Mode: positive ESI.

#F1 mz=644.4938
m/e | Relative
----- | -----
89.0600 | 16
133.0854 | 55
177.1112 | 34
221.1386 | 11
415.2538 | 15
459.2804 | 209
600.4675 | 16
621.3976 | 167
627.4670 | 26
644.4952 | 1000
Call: Tentative composition C32H70NO11+. Eluted at 94 s.
Fragment ions: 644.4952 = C32H70NO11+ precursor | 627.4670 = C32H67O11+ | 459.2804 = C20H43O11+ | 415.2538 = C18H39O10+ | 221.1386 = C10H21O5+ | 177.1112 = C8H17O4+ | 133.0854 = C6H13O3+ | 89.0600 = C4H9O2+
Chance of each structure for C32H66O11 [M+NH4]+: 25% CCCCCCCCCCCCOCCOCCOCCOCCOCCOCCOCCOCCOCCOCCO | 4% CCCCCCCCCCC(C)OCCOCCOCCOCCOCCOCCOCCOCCOCCOCCO (in silico) | 71% something else

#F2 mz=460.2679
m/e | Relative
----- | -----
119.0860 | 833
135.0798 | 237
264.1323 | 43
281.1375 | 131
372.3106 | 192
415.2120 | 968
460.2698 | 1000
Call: Tentative composition C26H38NO6+. Eluted at 63 s.
Fragment ions: 460.2698 = C26H38NO6+ precursor | 415.2120 = C24H31O6+ | 281.1375 = C15H21O5+ | 135.0798 = C9H11O+ | 119.0860 = C9H11+

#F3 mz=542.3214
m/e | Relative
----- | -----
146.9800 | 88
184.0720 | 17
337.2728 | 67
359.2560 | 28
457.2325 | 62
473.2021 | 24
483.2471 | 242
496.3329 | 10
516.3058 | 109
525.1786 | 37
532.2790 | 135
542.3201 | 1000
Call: Ion C26H50NNaO7P+, likely [M+Na]+ of C26H50NO7P; structure open. Eluted at 72 s.
Fragment ions: 542.3201 = C26H50NNaO7P+ precursor | 483.2471 = C23H41NaO7P+ | 457.2325 = C21H39NaO7P+

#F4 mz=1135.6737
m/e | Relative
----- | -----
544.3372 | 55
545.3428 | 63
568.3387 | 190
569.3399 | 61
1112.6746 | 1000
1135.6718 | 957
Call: Ion formula C60H101N2O14P2+; adduct and structure open. This ion alone may not settle the call. Eluted at 75 s.

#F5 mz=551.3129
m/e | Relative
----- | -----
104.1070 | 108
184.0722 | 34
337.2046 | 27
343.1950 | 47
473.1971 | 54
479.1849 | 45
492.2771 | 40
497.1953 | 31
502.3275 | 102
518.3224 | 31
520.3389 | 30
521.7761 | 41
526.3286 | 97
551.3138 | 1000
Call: Fragments with one fitting formula: 104.1070 C5H14NO+. Eluted at 83 s.

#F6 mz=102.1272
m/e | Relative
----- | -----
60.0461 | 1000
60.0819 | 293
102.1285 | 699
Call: Ion C6H16N+, likely [M+H]+ of C6H15N; structure open. Eluted at 68 s.

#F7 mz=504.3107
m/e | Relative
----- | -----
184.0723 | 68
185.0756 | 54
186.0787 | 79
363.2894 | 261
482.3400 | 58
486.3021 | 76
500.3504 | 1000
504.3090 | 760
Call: Tentative composition C25H47NO7P+. Eluted at 99 s.

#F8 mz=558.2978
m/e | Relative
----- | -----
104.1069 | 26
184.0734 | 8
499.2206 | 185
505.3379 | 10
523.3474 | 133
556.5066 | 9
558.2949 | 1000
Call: A weak lead: LPC 18:2, C26H50NO7P, [M+K]+. This ion alone may not settle the call. Eluted at 87 s.
Fragment ions: 558.2949 = C26H50KNO7P+ precursor | 499.2206 = C23H41KO7P+ | 104.1069 = C5H14NO+

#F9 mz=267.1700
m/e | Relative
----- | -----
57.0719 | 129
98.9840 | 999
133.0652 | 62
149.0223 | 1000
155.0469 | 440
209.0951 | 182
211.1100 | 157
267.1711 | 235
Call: Likely Tributyl phosphate, CCCCOP(=O)(OCCCC)OCCCC (C12H27O4P, [M+H]+). Eluted at 68 s.
Fragment ions: 267.1711 = C12H28O4P+ precursor | 211.1100 = C8H20O4P+ (*OP(=O)(OCCCC)OCCCC) | 209.0951 = C8H18O4P+ (*OP(=O)(OCCCC)OCCCC) | 155.0469 = C4H12O4P+ | 98.9840 = H4O4P+
Chance of each structure for C12H27O4P [M+H]+: 74% Tributyl phosphate, CCCCOP(=O)(OCCCC)OCCCC | 4% Triisobutyl phosphate, CC(C)COP(=O)(OCC(C)C)OCC(C)C | 22% something else

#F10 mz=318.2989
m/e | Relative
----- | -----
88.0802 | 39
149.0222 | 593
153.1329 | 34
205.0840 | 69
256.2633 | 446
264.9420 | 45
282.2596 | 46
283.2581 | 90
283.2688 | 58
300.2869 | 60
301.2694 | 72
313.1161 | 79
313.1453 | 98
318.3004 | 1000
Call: Ion formula C18H40NO3+; adduct and structure open. This scan alone may not settle the call. Eluted at 65 s.

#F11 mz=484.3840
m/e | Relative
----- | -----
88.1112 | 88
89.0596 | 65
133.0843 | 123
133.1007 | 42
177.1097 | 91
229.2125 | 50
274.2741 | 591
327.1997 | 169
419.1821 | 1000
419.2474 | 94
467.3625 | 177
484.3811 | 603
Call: Tentative composition C24H54NO8+. This scan alone may not settle the call. Eluted at 69 s.

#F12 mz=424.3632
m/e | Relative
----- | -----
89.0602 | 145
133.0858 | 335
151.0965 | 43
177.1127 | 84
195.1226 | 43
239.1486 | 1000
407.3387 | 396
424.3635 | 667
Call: Likely Laureth-5, CCCCCCCCCCCCOCCOCCOCCOCCOCCO or a close isomer (C22H46O6, [M+NH4]+). Eluted at 108 s.
Fragment ions: 424.3635 = C22H50NO6+ precursor | 407.3387 = C22H47O6+ | 239.1486 = C10H23O6+ | 195.1226 = C8H19O5+ | 151.0965 = C6H15O4+
Chance of each structure for C22H46O6 [M+NH4]+: 78% Laureth-5, CCCCCCCCCCCCOCCOCCOCCOCCOCCO | 4% CCCCCCCCCCC(C)OCCOCCOCCOCCOCCO | 18% something else

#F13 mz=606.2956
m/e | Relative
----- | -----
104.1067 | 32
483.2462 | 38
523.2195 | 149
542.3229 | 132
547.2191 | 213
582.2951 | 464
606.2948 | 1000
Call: Tentative composition C30H50KNO7P+. This ion alone may not settle the call. Eluted at 72 s.
Fragment ions: 606.2948 = C30H50KNO7P+ precursor | 547.2191 = C27H41KO7P+ | 523.2195 = C25H41KO7P+ | 483.2462 = C27H41KO3P+ | 104.1067 = C5H14NO+

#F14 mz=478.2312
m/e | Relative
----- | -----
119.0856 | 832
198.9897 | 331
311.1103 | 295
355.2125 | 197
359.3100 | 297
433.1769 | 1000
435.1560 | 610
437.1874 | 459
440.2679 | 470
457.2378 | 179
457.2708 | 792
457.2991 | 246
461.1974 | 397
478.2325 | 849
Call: Fragments with one fitting formula: 119.0856 C9H11+. Eluted at 62 s.

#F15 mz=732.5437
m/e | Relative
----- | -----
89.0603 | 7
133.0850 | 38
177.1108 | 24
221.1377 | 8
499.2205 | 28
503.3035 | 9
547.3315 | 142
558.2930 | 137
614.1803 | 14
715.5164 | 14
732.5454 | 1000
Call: Ion C36H78NO13+, likely [M+NH4]+ of C36H74O13; structure open. Eluted at 88 s.
Fragment ions: 732.5454 = C36H78NO13+ precursor | 715.5164 = C36H75O13+ | 547.3315 = C24H51O13+ | 503.3035 = C22H47O12+ | 221.1377 = C10H21O5+ | 177.1108 = C8H17O4+ | 133.0850 = C6H13O3+ | 89.0603 = C4H9O2+
Chance of each structure for C36H74O13 [M+NH4]+: 34% CCCCCCCCCCCCOCCOCCOCCOCCOCCOCCOCCOCCOCCOCCOCCOCCO | 4% CCCCCCCCCCC(C)OCCOCCOCCOCCOCCOCCOCCOCCOCCOCCOCCOCCO (in silico) | 62% something else

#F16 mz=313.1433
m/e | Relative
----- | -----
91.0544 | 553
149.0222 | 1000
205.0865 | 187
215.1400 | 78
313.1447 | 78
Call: Likely Benzyl butyl phthalate, CCCCOC(=O)c1ccccc1C(=O)OCc1ccccc1 or a close isomer (C19H20O4, [M+H]+). Eluted at 65 s.
Fragment ions: 313.1447 = C19H21O4+ precursor | 205.0865 = C12H13O3+ | 149.0222 = C8H5O3+ | 91.0544 = C7H7+
Chance of each structure for C19H20O4 [M+H]+: 45% Benzyl butyl phthalate, CCCCOC(=O)c1ccccc1C(=O)OCc1ccccc1 | 55% something else

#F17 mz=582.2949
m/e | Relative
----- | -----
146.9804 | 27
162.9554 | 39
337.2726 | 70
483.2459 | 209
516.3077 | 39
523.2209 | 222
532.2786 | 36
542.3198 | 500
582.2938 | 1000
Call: A weak lead: LPC 20:4, C28H50NO7P, [M+K]+. This ion alone may not settle the call. Eluted at 72 s.
Fragment ions: 582.2938 = C28H50KNO7P+ precursor | 542.3198 = C28H49NO7P+ | 532.2786 = C24H48KNO7P+ | 523.2209 = C25H41KO7P+ | 483.2459 = C27H41KO3P+ | 337.2726 = C21H37O3+ | 162.9554 = C2H5KO4P+

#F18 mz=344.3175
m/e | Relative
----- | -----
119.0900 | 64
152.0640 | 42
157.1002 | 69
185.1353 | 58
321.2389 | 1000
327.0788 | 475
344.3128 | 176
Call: Tentative composition C20H42NO3+. This scan alone may not settle the call. Some main peaks are unassigned, so the spectrum may be mixed. Eluted at 63 s.

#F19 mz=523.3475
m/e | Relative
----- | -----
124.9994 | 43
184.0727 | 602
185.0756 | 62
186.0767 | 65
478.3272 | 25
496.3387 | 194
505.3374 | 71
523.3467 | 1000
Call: Precursor loses H2O to 505.3374, HCN to 496.3387. Eluted at 87 s.

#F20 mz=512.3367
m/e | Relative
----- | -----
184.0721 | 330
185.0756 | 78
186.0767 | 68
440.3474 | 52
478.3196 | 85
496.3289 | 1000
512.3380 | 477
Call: Tentative composition C24H51NO8P+. Some main peaks are unassigned, so the spectrum may be mixed. Eluted at 71 s.

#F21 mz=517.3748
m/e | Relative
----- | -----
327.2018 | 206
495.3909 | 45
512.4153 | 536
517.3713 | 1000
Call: Ion formula C26H54NaO8+; adduct and structure open. This ion alone may not settle the call. Eluted at 100 s.

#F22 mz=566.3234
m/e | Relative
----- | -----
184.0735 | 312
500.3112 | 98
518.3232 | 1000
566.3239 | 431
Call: Ion C28H50NNaO7P+, likely [M+Na]+ of C28H50NO7P; structure open. This scan alone may not settle the call. Eluted at 64 s.

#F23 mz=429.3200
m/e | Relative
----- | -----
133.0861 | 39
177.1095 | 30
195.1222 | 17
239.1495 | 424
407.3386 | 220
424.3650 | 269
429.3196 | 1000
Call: Ion formula C22H46NaO6+; adduct and structure open. This ion alone may not settle the call. Eluted at 109 s.

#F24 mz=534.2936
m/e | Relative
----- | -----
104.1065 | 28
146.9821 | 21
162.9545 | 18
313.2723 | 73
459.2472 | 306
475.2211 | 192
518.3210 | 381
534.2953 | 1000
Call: Tentative composition C24H50KNO7P+. Eluted at 92 s.

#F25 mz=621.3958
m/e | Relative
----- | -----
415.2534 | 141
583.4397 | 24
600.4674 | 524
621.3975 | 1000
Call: Ion formula C30H62KO10+; adduct and structure open. This ion alone may not settle the call. Eluted at 94 s.

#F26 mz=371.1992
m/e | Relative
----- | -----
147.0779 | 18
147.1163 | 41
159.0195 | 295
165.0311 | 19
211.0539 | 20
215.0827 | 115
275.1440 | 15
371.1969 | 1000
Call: Likely metal adduct ion. Eluted at 78 s.

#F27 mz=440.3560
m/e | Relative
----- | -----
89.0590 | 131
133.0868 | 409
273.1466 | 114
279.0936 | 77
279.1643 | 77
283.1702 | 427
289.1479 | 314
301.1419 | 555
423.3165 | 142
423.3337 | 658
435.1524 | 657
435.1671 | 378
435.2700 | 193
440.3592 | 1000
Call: Tentative composition C22H50NO7+. This scan alone may not settle the call. Eluted at 71 s.

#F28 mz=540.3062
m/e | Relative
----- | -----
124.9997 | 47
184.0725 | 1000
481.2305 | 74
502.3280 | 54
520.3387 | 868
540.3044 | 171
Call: Tentative composition C26H48NNaO7P+. Eluted at 69 s.
Fragment ions: 540.3044 = C26H48NNaO7P+ precursor | 481.2305 = C23H39NaO7P+

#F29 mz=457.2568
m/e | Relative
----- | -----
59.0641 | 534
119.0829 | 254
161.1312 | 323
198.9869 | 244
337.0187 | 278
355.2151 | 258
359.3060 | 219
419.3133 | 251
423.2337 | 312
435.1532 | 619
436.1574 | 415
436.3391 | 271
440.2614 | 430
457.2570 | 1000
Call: Unknown. Eluted at 62 s.

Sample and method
Sample origin: Mus musculus
Time: 10 months
Material: plasma
Treatment: maternal Western diet plus BPA
Title: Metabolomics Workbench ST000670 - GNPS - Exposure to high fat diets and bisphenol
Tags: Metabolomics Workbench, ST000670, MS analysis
